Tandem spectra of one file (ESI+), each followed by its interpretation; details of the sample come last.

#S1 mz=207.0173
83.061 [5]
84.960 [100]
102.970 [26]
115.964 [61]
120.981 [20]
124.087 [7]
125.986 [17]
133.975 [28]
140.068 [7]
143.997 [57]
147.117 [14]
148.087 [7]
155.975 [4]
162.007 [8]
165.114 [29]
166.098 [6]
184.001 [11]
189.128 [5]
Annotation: Likely inorganic or metal-containing ion. RT 7.7 min.

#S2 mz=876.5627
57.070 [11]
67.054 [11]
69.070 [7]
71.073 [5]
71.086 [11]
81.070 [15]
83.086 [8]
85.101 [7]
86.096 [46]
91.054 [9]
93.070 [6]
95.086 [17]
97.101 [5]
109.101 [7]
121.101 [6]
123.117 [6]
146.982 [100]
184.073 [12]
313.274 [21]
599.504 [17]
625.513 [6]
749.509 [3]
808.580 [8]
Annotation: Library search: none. Formula: undetermined. Low-mass fragments fit 123.117 C9H15+, 121.101 C9H13+, 109.101 C8H13+, 97.101 C7H13+, 95.086 C7H11+, 93.070 C7H9+, 91.054 C7H7+, 86.096 C5H12N+, 85.101 C6H13+, 83.086 C6H11+, 81.070 C6H9+, 71.086 C5H11+, 69.070 C5H9+, 67.054 C5H7+, 57.070 C4H9+. RT 7.8 min.

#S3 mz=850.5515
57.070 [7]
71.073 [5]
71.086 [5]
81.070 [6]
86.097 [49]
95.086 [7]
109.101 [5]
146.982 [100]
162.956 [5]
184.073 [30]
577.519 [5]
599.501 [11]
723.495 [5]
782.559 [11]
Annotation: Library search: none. Formula: undetermined. Low-mass fragments fit 95.086 C7H11+, 86.097 C5H12N+, 81.070 C6H9+, 57.070 C4H9+. RT 7.8 min.

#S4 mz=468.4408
57.070 [5] <C4H9+>
62.060 [20] <C2H8NO+>
81.070 [4] <C6H9+>
83.086 [3]
84.081 [6] <C5H10N+>
85.065 [9] <C5H9O+>
102.091 [25] <C5H12NO+>
123.117 [5] <C9H15+>
311.294 [54] <C20H39O2+>
312.298 [7]
328.321 [11] <C20H42NO2+>
368.353 [73] <C23H46NO2+>
369.355 [9]
468.441 [100] <precursor>
Annotation: [M+H]+ of C29H57NO3; probably CCCCCCCCCCCCCCCCCC(=O)OCCN1C(C)(C)CC(O)CC1(C)C or a near isomer. Class: Fatty Acyls. RT 7.8 min.
Ranked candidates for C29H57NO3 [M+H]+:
  CCCCCCCCCCCCCCCCCC(=O)OCCN1C(C)(C)CC(O)CC1(C)C, p=0.71
  something else, p=0.29

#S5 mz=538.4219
60.081 [4]
86.096 [12] <C5H12N+>
104.107 [100] <C5H14NO+>
125.000 [6] <C2H6O4P+>
184.073 [15] <C5H15NO4P+>
538.423 [14] <precursor>
Annotation: C28H61NO6P+; most likely C28H60NO6P as [M+H]+. No structure assigned. Class: Glycerophospholipids. RT 7.8 min.

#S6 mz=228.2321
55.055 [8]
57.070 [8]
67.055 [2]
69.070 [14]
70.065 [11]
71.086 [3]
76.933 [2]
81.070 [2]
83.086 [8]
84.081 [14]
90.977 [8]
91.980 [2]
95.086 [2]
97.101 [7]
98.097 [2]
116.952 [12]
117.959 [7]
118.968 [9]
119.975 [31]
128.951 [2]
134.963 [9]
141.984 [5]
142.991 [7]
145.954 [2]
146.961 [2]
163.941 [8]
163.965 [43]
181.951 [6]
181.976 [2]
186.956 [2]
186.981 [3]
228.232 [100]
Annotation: Best ion formula, uncertain: C14H30NO+. A better scan would help confirm this. RT 7.8 min.

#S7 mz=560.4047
86.097 [27] <C5H12N+>
104.107 [100] <C5H14NO+>
146.981 [10] <C2H5NaO4P+>
501.332 [57] <C25H51NaO6P+ loss of C3H9N>
502.337 [6]
560.407 [17] <precursor>
Annotation: Likely the lipid LPC O-20:0 (C28H60NO6P, [M+Na]+). RT 7.8 min.

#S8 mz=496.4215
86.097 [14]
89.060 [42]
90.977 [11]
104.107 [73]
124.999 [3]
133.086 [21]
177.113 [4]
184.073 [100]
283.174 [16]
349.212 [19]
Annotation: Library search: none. Formula: undetermined. Low-mass fragments fit 133.086 C6H13O3+, 104.107 C5H14NO+, 89.060 C4H9O2+, 86.097 C5H12N+. Possible markers: 133.086 (polyethylene glycol unit), 104.107 (choline), 89.060 (polyethylene glycol unit). RT 7.8 min.

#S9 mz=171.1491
55.055 [3]
72.045 [53] <C3H6NO+ loss of C6H13N>
83.086 [14] <C6H11+ loss of C3H8N2O>
88.953 [21]
89.071 [80] <C3H9N2O+ loss of C6H10>
106.963 [7]
124.974 [3]
125.961 [4]
130.061 [8]
130.966 [6]
148.977 [12]
171.149 [100] <precursor>
Annotation: [M+H]+ of C9H18N2O; best candidate, uncertain: 3-Cyclohexyl-1,1-dimethylurea, CN(C)C(=O)NC1CCCCC1. RT 7.8 min.
Ranked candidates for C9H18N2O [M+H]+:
  3-Cyclohexyl-1,1-dimethylurea, CN(C)C(=O)NC1CCCCC1, p=0.54
  something else, p=0.46

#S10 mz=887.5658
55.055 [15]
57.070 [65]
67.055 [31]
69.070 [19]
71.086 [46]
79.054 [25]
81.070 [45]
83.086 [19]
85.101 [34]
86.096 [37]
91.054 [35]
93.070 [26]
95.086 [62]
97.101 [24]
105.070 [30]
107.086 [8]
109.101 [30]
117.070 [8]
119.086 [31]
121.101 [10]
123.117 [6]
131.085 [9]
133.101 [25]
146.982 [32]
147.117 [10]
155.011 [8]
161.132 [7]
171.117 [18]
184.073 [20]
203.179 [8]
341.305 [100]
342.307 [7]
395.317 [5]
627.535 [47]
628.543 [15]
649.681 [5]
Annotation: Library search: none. Formula: undetermined. Low-mass fragments fit 171.117 C13H15+, 161.132 C12H17+, 147.117 C11H15+, 133.101 C10H13+, 131.085 C10H11+, 123.117 C9H15+, 121.101 C9H13+, 119.086 C9H11+, 117.070 C9H9+, 109.101 C8H13+, 107.086 C8H11+, 105.070 C8H9+, 97.101 C7H13+, 95.086 C7H11+, 93.070 C7H9+, 91.054 C7H7+, 86.096 C5H12N+, 85.101 C6H13+, 83.086 C6H11+, 81.070 C6H9+, 79.054 C6H7+, 71.086 C5H11+, 69.070 C5H9+, 67.055 C5H7+, 57.070 C4H9+. Possible markers: 91.054 (benzyl or tropylium). RT 7.8 min.

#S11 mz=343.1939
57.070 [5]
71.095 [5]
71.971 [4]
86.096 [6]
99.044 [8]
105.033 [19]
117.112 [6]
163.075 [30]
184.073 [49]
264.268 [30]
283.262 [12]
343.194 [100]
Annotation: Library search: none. Formula: undetermined. Low-mass fragments fit 99.044 C5H7O2+, 86.096 C5H12N+, 57.070 C4H9+. RT 7.9 min.

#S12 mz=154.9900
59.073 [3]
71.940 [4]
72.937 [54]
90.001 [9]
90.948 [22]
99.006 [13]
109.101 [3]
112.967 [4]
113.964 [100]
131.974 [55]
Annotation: Likely inorganic or metal-containing ion. RT 7.9 min.

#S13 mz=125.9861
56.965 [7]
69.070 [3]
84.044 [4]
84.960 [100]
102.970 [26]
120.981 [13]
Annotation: Likely calcium adduct ion: CaC3H4NO2+. RT 7.9 min.

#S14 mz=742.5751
57.070 [6] <C4H9+>
71.086 [4] <C5H11+>
85.101 [3]
86.097 [18] <C5H12N+>
125.000 [5] <C2H6O4P+>
126.055 [4]
146.982 [15]
184.073 [100] <C5H15NO4P+>
185.077 [3]
204.087 [4]
264.268 [10] <C18H34N+>
601.520 [3]
Annotation: C42H81NO7P+; most likely C42H80NO7P as [M+H]+. No structure assigned. Class: Glycerophospholipids. A better scan would help confirm this. RT 7.9 min.

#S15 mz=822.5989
57.070 [8] <C4H9+>
67.055 [8] <C5H7+>
71.073 [5]
71.086 [6] <C5H11+>
81.070 [10] <C6H9+>
83.086 [3]
85.101 [4] <C6H13+>
86.097 [70] <C5H12N+>
95.086 [9] <C7H11+>
109.101 [4] <C8H13+>
125.000 [6] <C2H6O4P+>
146.982 [100]
162.956 [16]
184.073 [100] <C5H15NO4P+>
185.077 [7]
617.555 [4]
639.534 [14]
763.539 [5]
822.593 [3] <precursor>
Annotation: Best ion formula, uncertain: C47H85NO8P+. RT 7.9 min.

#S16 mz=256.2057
57.070 [16] <C4H9+>
69.070 [8] <C5H9+>
71.085 [4] <C5H11+>
79.054 [5] <C6H7+>
81.070 [6] <C6H9+>
83.086 [6] <C6H11+>
89.060 [7]
93.070 [25] <C7H9+>
95.086 [4] <C7H11+>
97.101 [4] <C7H13+>
106.065 [77] <C7H8N+>
107.085 [37] <C8H11+>
109.100 [4] <C8H13+>
112.120 [4]
116.091 [3]
120.081 [5] <C8H10N+>
121.101 [34] <C9H13+>
133.086 [4]
135.117 [7] <C10H15+>
140.068 [18]
148.112 [4] <C10H14N+>
158.097 [5] <C11H12N+ loss of C7H14>
163.148 [62] <C12H19+ loss of C6H7N>
172.112 [4] <C12H14N+ loss of C6H12>
256.206 [100] <precursor>
Annotation: C18H26N+; most likely C18H25N as [M+H]+. No structure assigned. RT 7.9 min.
Ranked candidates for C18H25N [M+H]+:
  3,5-diethyl-1-phenyl-2-propyl-2H-pyridine, CCCC1C(CC)=CC(CC)=CN1c1ccccc1, p=0.29
  something else, p=0.71
